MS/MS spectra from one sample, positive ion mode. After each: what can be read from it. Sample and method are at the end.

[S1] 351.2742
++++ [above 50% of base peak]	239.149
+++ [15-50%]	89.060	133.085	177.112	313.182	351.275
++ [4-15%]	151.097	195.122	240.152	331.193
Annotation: Tentatively 3,6,9,12,15-Pentaoxatricosan-1-ol, CCCCCCCCOCCOCCOCCOCCOCCO (C18H38O6, [M+H]+). tR 5.4 min.
Structure candidates for C18H38O6 [M+H]+, most likely first: 3,6,9,12,15-Pentaoxatricosan-1-ol, CCCCCCCCOCCOCCOCCOCCOCCO: 0.51 | CCCCCC(CC)OCCOCCOCCOCCOCCO: 0.05 | CCCCC(CCC)OCCOCCOCCOCCOCCO: 0.04 | not listed: 0.40
Fragment ions: 351.275 C18H39O6+ precursor | 239.149 C10H23O6+ | 195.122 C8H19O5+ | 177.112 C8H17O4+ | 151.097 C6H15O4+ | 133.085 C6H13O3+ | 89.060 C4H9O2+

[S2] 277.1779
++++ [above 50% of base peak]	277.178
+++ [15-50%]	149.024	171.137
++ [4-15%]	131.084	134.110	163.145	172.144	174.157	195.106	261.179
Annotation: Best ion formula, uncertain: C17H25O3+. Possibly formed in the source. tR 5.1 min.

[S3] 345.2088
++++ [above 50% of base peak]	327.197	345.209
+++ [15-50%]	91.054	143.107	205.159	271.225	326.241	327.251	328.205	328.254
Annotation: Best ion formula, uncertain: C21H29O4+. tR 5.8 min.

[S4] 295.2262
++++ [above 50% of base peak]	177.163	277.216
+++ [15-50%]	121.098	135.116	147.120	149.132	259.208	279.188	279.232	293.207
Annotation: Best ion formula, uncertain: C18H31O3+. Some main peaks are unassigned, so the spectrum may be mixed. tR 5.1 min.

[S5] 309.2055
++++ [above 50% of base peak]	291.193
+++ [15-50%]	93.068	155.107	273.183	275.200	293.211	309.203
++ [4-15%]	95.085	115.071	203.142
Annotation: Best ion formula, uncertain: C18H29O4+. A better scan would help confirm this. tR 5.7 min.

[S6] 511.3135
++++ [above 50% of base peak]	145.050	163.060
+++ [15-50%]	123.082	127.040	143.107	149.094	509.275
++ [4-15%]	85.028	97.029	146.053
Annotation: [M+H]+ of C24H46O11; a weak lead is CCCCCCCCCCCCOC1OC(CO)C(OC2OC(CO)C(O)C(O)C2O)C(O)C1O or something close to it. tR 5.2 min.
Structure candidates for C24H46O11 [M+H]+, most likely first: CCCCCCCCCCCCOC1OC(CO)C(OC2OC(CO)C(O)C(O)C2O)C(O)C1O: 0.56 | not listed: 0.44
Fragment ions: 163.060 C6H11O5+ | 145.050 C6H9O4+ | 143.107 C8H15O2+ | 127.040 C6H7O3+ | 97.029 C5H5O2+ | 85.028 C4H5O2+

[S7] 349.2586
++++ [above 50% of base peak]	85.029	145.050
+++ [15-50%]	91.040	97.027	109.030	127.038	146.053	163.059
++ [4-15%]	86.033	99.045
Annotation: [M+H]+ of C18H36O6; a weak lead is Lauryl glucoside, CCCCCCCCCCCCOC1OC(CO)C(O)C(O)C1O or something close to it. tR 5.5 min.
Structure candidates for C18H36O6 [M+H]+, most likely first: Lauryl glucoside, CCCCCCCCCCCCOC1OC(CO)C(O)C(O)C1O: 0.59 | 2-dodecan-2-yloxy-6-(hydroxymethyl)oxane-3,4,5-triol, CCCCCCCCCCC(C)OC1OC(CO)C(O)C(O)C1O: 0.04 | 2-[(1R)-1,2-dihydroxyethyl]-5-dodecoxyoxolane-3,4-diol, CCCCCCCCCCCCOC1OC(C(O)CO)C(O)C1O: 0.04 | not listed: 0.33
Fragment ions: 145.050 C6H9O4+ | 127.038 C6H7O3+ | 99.045 C5H7O2+ | 97.027 C5H5O2+ | 91.040 C3H7O3+ | 85.029 C4H5O2+

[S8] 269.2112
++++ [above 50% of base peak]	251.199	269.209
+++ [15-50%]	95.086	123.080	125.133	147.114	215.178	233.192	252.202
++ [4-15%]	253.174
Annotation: Best ion formula, uncertain: C16H29O3+. tR 4.9 min.
Structure candidates for C16H28O3 [M+H]+, most likely first: 2-heptyl-6-hydroxy-2,3,6,7,8,9-hexahydrooxecin-10-one, CCCCCCCC1CC=CC(O)CCCC(=O)O1: 0.13 | CC(C)CC1CC=CCC(C)C(O)CCCC(=O)O1: 0.04 | not listed: 0.83
Fragment ions: 269.209 C16H29O3+ precursor | 251.199 C16H27O2+ (H2O lost) | 215.178 C16H23+ (3 H2O lost) | 125.133 C9H17+ | 123.080 C8H11O+ | 95.086 C7H11+

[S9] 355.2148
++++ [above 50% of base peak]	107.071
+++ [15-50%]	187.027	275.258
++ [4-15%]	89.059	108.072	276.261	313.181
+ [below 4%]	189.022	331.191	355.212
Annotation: [M+H]+ of C16H34O6S; probably 2-(2-dodecoxyethoxy)ethyl hydrogen sulfate, CCCCCCCCCCCCOCCOCCOS(=O)(=O)O or a near isomer. tR 5.8 min.
Structure candidates for C16H34O6S [M+H]+, most likely first: 2-(2-dodecoxyethoxy)ethyl hydrogen sulfate, CCCCCCCCCCCCOCCOCCOS(=O)(=O)O: 0.73 | not listed: 0.27
Fragment ions: 355.212 C16H35O6S+ precursor | 275.258 C16H35O3+ (SO3 lost) | 187.027 C4H11O6S+ | 107.071 C4H11O3+ | 89.059 C4H9O2+

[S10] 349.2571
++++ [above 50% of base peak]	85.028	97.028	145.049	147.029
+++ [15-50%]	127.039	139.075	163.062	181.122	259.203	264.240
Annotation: Best ion formula, uncertain: C18H37O6+. A better scan would help confirm this. tR 5.0 min.

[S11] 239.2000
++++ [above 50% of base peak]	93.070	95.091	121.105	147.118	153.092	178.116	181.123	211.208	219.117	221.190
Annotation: Composition C15H27O2+; not identified further. Some main peaks are unassigned, so the spectrum may be mixed. tR 5.2 min.

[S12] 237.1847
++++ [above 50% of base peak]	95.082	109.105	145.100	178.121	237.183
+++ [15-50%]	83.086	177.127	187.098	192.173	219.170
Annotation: Best ion formula, uncertain: C15H25O2+. Some main peaks are unassigned, so the spectrum may be mixed. tR 5.1 min.

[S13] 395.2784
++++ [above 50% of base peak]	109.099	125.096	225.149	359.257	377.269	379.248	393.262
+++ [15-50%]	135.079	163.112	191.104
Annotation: Best ion formula, uncertain: C23H39O5+. tR 5.2 min.

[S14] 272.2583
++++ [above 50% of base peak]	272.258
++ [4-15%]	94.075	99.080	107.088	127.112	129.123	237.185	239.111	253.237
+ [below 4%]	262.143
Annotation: Best ion formula, uncertain: C16H34NO2+. tR 5.1 min.

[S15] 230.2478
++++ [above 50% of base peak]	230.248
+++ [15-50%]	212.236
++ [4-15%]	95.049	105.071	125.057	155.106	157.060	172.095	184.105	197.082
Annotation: Best ion formula, uncertain: C14H32NO+. tR 4.9 min.

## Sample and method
Source given for the study: environmental samples
MS platform: maXis
This injection: setting: houses along an urbanization gradient, Amazon; material: house surface swab
Data set: Amazon urbanization - housing analysis
